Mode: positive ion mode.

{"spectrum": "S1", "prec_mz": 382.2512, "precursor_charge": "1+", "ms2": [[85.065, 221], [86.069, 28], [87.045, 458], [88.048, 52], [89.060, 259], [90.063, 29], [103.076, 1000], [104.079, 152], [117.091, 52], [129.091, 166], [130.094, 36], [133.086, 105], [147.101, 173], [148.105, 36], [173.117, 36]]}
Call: Likely formula C18H36O8 ([M+H]+, ion C18H37O8+). The selected precursor is its M+1 isotope peak. Elutes at 3.3 min.

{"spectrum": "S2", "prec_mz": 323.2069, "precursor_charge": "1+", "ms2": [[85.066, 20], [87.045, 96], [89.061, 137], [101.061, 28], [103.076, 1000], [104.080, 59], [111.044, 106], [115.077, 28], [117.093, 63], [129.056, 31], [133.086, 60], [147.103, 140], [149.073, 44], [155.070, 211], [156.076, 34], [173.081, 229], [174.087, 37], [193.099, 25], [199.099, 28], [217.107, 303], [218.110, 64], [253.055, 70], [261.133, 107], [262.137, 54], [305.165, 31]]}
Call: Likely formula C15H30O7 ([M+H]+, ion C15H31O7+). Elutes at 3.3 min.
Fragment ions: 87.045 C4H7O2+ | 89.061 C4H9O2+ | 103.076 C5H11O2+ | 111.044 C6H7O2+ | 117.093 C6H13O2+ | 147.103 C7H15O3+ | 173.081 C8H13O4+ | 261.133 C12H21O6+

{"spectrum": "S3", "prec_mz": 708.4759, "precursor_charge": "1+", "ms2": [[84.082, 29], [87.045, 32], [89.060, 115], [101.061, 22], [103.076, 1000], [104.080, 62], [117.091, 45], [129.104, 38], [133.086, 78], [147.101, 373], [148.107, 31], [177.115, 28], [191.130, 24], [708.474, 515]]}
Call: Ion formula probably C32H70NO15+. Elutes at 3.3 min.
Fragment ions: 89.060 C4H9O2+ | 103.076 C5H11O2+ | 117.091 C6H13O2+ | 147.101 C7H15O3+ | 708.474 precursor
Possible structures for C32H66O15 [M+NH4]+ (probability): COCCOCCOCCOCCOCCOCCOCCOCCOCCOCCOCCOCCOCCOCCOC(C)C (in silico) (0.05) | COCCOCCOCCOCCOCC(C)(COCCOCCOCCOCCOC)COCCOCCOCCOCCOC (0.04) | CCCOCCOCCOCCOCCOCCOCCOCCOCCOCCOCCOCCOCCOCCOCCOC (in silico) (0.04) | none of these (0.87)

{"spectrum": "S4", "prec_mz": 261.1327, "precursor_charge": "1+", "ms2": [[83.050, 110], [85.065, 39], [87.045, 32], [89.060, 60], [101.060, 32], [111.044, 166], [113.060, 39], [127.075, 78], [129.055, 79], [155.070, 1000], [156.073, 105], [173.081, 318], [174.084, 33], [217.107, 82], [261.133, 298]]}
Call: Ion formula probably C12H21O6+. May be an in-source fragment. Elutes at 3.3 min.
Fragment ions: 83.050 C5H7O+ | 89.060 C4H9O2+ | 111.044 C6H7O2+ | 127.075 C7H11O2+ | 129.055 C6H9O3+ | 173.081 C8H13O4+ | 217.107 C10H17O5+ | 261.133 precursor

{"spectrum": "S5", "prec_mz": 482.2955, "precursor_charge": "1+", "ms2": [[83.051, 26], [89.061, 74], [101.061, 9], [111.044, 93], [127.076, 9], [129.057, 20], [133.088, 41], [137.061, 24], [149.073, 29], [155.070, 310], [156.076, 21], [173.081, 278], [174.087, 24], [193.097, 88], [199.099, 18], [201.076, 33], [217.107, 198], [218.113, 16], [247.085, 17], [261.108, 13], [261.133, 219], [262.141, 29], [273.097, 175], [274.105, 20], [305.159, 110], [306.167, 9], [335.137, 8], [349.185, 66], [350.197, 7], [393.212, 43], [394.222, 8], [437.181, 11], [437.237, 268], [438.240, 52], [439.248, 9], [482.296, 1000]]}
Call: Ion formula probably C22H44NO10+. Elutes at 3.3 min.
Fragment ions: 83.051 C5H7O+ | 89.061 C4H9O2+ | 111.044 C6H7O2+ | 129.057 C6H9O3+ | 137.061 C8H9O2+ | 173.081 C8H13O4+ | 201.076 C9H13O5+ | 217.107 C10H17O5+ | 261.133 C12H21O6+ | 305.159 C14H25O7+ | 349.185 C16H29O8+ | 393.212 C18H33O9+ | 437.237 C20H37O10+ | 482.296 precursor

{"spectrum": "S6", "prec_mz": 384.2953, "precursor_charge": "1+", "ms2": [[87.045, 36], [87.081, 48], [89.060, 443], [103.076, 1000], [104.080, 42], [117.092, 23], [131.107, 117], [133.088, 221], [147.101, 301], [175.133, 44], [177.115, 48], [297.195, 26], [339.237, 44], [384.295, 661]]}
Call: Likely formula C18H38O7 ([M+NH4]+, ion C18H42NO7+). Likely class: Organooxygen compounds. Elutes at 3.3 min.
Fragment ions: 87.081 C5H11O+ | 89.060 C4H9O2+ | 103.076 C5H11O2+ | 131.107 C7H15O2+ | 147.101 C7H15O3+ | 175.133 C9H19O3+ | 339.237 C16H35O7+ | 384.295 precursor
Possible structures for C18H38O7 [M+NH4]+ (probability): CCCCCOCCOCCOCCOCCOCCOCCOC (0.18) | CCC(C)COCCOCCOCCOCCOCCOCCOC (0.14) | CC(C)OCCOCCOCCOCCOCCOCCOC(C)C (0.06) | COCCOCCOCCOCCOCCOCCOCCC(C)C (0.05) | none of these (0.57)

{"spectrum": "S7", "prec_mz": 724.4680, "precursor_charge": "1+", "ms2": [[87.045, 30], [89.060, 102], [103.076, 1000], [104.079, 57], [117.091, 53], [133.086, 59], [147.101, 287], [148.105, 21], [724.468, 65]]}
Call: Tentatively COCCOCCOCCOCCOCCOCCOCCOCCOCCOCCOCCOCCOCCOCCOCCOC (C32H66O16, [M+NH4]+). Likely class: Organooxygen compounds. Elutes at 3.3 min.
Fragment ions: 89.060 C4H9O2+ | 103.076 C5H11O2+ | 117.091 C6H13O2+ | 147.101 C7H15O3+ | 724.468 precursor
Possible structures for C32H66O16 [M+NH4]+ (probability): COCCOCCOCCOCCOCCOCCOCCOCCOCCOCCOCCOCCOCCOCCOCCOC (0.67) | none of these (0.33)

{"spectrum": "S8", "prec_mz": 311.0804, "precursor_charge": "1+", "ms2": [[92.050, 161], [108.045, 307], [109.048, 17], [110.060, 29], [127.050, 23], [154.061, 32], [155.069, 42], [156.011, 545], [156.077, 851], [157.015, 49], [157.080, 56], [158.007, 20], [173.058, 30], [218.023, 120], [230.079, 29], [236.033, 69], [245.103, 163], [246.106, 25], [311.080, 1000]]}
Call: [M+H]+ of C12H14N4O4S, probably Sulfadimethoxine, COc1cc(NS(=O)(=O)c2ccc(N)cc2)nc(OC)n1. Likely class: Benzene and substituted derivatives. Elutes at 3.3 min.
Fragment ions: 92.050 C6H6N+ | 108.045 C6H6NO+ | 156.011 C6H6NO2S+ | 156.077 C6H10N3O2+ | 218.023 C6H8N3O4S+ | 245.103 C12H13N4O2+ | 311.080 precursor
Possible structures for C12H14N4O4S [M+H]+ (probability): Sulfadimethoxine, COc1cc(NS(=O)(=O)c2ccc(N)cc2)nc(OC)n1 (0.79) | sulphamoprine, COc1cc(OC)nc(NS(=O)(=O)c2ccc(N)cc2)n1 (0.09) | Sulfadoxine, COc1ncnc(NS(=O)(=O)c2ccc(N)cc2)c1OC (0.05) | none of these (0.07)

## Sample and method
Source: Homo sapiens
Mass spectrometer: Q Exactive
Study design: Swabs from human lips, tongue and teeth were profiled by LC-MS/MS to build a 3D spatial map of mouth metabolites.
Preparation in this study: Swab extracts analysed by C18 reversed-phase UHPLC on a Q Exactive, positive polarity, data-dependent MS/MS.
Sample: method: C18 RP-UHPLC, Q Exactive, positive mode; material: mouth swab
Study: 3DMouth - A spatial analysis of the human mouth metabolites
